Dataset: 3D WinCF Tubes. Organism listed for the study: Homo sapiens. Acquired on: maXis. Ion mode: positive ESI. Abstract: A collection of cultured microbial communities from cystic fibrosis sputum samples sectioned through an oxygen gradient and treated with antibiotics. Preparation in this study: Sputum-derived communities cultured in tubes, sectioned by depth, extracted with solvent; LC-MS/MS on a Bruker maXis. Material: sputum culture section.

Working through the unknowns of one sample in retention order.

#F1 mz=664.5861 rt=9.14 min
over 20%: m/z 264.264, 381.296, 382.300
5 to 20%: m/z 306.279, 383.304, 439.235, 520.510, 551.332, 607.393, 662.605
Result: Tentative composition C41H78NO5+. (p = 0.58)

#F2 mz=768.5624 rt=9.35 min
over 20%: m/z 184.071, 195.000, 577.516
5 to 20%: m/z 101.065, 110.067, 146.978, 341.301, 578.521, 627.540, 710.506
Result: Precursor loses C2H8NO4P to 627.540. No formula scored well. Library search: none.

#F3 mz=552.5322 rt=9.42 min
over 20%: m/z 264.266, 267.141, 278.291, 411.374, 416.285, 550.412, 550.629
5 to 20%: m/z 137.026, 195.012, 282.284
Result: Tentatively the lipid Cer 35:1;O2 (C35H69NO3, [M+H]+). Much of the strong signal is not assigned to this ion.

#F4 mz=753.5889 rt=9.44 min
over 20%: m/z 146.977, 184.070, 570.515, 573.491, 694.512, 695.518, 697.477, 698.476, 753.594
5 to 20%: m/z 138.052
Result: Precursor loses C3H9N to 694.512. Tentative composition C43H82N2O6P+. This scan alone may not settle the call.

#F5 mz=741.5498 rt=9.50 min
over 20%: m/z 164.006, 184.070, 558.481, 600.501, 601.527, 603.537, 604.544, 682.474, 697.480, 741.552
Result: Precursor loses C3H9N to 682.474. No formula scored well. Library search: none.

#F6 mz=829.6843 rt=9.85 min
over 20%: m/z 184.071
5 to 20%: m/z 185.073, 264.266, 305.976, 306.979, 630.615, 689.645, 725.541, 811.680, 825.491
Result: Tentative composition C47H94N2O7P+. This scan alone may not settle the call. (p = 0.73)

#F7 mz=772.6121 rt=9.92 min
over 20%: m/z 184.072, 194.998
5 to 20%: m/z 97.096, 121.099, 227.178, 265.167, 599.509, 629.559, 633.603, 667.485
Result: No formula scored well. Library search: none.

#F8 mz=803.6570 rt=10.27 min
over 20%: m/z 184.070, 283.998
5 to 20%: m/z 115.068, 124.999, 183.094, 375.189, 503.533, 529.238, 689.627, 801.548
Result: Tentative composition C45H92N2O7P+. This scan alone may not settle the call.

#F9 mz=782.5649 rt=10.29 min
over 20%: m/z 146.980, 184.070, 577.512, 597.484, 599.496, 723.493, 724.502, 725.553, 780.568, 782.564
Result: Precursor loses C3H9N to 723.493. Probably PC 34:1, C42H82NO8P, as [M+Na]+. (p = 0.75)

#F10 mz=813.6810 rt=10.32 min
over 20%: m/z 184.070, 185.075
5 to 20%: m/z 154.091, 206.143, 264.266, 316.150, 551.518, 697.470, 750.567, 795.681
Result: Tentative composition C47H94N2O6P+.

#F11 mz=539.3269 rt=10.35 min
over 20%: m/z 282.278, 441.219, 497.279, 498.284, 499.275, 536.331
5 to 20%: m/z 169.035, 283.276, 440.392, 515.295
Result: Precursor loses C3H6 to 497.279. Tentative composition C31H49NaO4P+. Another ion of the same compound would help confirm this. Much of the strong signal is not assigned to this ion.

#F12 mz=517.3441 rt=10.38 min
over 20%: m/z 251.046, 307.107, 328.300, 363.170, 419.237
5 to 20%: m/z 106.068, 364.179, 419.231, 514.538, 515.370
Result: Ion formula C31H50O4P+; adduct and structure open. This scan alone may not settle the call.

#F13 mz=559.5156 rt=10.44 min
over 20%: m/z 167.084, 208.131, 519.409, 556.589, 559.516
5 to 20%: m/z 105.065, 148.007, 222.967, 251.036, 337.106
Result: Tentative composition C34H68N2NaO2+. Another ion of the same compound would help confirm this.

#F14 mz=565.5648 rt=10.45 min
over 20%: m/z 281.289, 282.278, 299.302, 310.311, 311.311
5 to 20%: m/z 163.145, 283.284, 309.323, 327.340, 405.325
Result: Tentative composition C36H73N2O2+. Much of the strong signal is not assigned to this ion.

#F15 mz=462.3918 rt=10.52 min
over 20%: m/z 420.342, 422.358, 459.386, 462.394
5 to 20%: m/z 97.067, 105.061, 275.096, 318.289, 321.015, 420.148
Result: Precursor loses C3H6 to 420.342. Ion formula C27H53NNaO3+; adduct and structure open. Another ion of the same compound would help confirm this.

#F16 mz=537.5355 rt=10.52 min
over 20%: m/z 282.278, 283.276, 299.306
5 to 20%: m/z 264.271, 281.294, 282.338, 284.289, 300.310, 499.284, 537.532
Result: Assigned ions: 283.276 C17H35N2O+, 282.278 C18H36NO+. Tentative composition C34H69N2O2+. (p = 0.58).
Chance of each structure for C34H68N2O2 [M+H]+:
- 38% N-[2-(hexadecanoylamino)ethyl]hexadecanamide, CCCCCCCCCCCCCCCC(=O)NCCNC(=O)CCCCCCCCCCCCCCC
- 62% not listed

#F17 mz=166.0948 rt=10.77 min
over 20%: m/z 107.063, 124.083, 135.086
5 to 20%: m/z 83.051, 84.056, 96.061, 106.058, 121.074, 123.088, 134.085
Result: Precursor loses C2H2O to 124.083, HNCO to 123.088. No formula scored well. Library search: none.

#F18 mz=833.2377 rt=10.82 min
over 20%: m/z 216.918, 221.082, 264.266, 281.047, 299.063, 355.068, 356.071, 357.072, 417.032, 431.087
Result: Reads as siloxane background ion. This scan alone may not settle the call. (p = 0.92)

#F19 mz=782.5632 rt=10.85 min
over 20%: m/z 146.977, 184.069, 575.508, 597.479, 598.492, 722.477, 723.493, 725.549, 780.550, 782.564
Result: Precursor loses C3H9N to 723.493. Tentative composition C44H81NO8P+. This scan alone may not settle the call.

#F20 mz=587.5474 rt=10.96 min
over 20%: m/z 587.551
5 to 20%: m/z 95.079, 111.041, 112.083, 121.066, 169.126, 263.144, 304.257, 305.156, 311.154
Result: Ion formula C36H72N2NaO2+; adduct and structure open. Another ion of the same compound would help confirm this.

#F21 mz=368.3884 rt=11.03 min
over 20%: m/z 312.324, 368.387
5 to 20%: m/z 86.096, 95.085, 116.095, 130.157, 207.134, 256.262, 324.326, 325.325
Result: Precursor loses C4H8 to 312.324. Tentative composition C24H50NO+.

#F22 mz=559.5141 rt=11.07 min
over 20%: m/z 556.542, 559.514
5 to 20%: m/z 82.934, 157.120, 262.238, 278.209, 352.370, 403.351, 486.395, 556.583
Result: Tentative composition C34H68N2NaO2+. Another ion of the same compound would help confirm this.

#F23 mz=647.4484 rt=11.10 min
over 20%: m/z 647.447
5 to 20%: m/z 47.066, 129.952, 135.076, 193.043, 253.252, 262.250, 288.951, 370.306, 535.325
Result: Tentative composition C36H64NaO8+. Another ion of the same compound would help confirm this.

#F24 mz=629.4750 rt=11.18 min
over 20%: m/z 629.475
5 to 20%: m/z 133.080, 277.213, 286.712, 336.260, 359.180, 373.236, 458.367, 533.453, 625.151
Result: Tentative composition C37H66NaO6+. Another ion of the same compound would help confirm this.

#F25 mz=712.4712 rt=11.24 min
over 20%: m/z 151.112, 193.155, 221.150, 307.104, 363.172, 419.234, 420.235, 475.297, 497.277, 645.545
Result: Small ions: 151.112 C10H15O+. No formula scored well. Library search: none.

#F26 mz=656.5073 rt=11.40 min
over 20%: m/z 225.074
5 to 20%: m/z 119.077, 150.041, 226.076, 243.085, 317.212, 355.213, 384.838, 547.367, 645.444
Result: Tentative composition C37H70NO8+. This scan alone may not settle the call.

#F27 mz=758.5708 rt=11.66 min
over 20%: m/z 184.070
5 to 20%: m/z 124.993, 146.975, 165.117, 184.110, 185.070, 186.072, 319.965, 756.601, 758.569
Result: Ion formula C42H81NO8P+; adduct and structure open.

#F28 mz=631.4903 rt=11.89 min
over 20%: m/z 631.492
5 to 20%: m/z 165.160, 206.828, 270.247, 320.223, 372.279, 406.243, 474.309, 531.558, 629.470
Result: Tentative composition C37H68NaO6+. Another ion of the same compound would help confirm this.

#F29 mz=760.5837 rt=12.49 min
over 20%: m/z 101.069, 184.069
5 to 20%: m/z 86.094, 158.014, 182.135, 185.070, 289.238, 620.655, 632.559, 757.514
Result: Ion formula C42H83NO8P+; adduct and structure open.

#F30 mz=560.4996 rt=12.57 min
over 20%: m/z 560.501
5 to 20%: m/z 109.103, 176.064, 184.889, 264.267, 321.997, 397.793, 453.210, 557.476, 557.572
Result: Ion formula C34H67NNaO3+; adduct and structure open. Another ion of the same compound would help confirm this.

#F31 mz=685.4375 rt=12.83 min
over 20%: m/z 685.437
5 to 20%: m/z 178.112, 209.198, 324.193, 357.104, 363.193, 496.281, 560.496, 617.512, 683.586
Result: Ion formula C42H63NaO4P+; adduct and structure open. Another ion of the same compound would help confirm this.

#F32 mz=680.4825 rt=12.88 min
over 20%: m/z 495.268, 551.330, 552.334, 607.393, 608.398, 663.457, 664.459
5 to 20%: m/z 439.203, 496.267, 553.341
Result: Precursor loses NH3 to 663.457. Fragment formulas: 551.330 C34H48O4P+, 495.268 C30H40O4P+. Likely Tris(2,4-di-tert-butylphenyl)phosphate, CC(C)(C)c1ccc(OP(=O)(Oc2ccc(C(C)(C)C)cc2C(C)(C)C)Oc2ccc(C(C)(C)C)cc2C(C)(C)C)c(C(C)(C)C)c1 (C42H63O4P, [M+NH4]+). Class: Organic phosphoric acids and derivatives. (p = 0.81).
Chance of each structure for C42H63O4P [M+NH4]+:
- 81% Tris(2,4-di-tert-butylphenyl)phosphate, CC(C)(C)c1ccc(OP(=O)(Oc2ccc(C(C)(C)C)cc2C(C)(C)C)Oc2ccc(C(C)(C)C)cc2C(C)(C)C)c(C(C)(C)C)c1
- 19% not listed

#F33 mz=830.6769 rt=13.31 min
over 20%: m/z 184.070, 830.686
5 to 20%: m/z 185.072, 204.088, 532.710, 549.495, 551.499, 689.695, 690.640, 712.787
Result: Tentative composition C47H94N2O7P+. The selected precursor is its M+1 isotope peak.
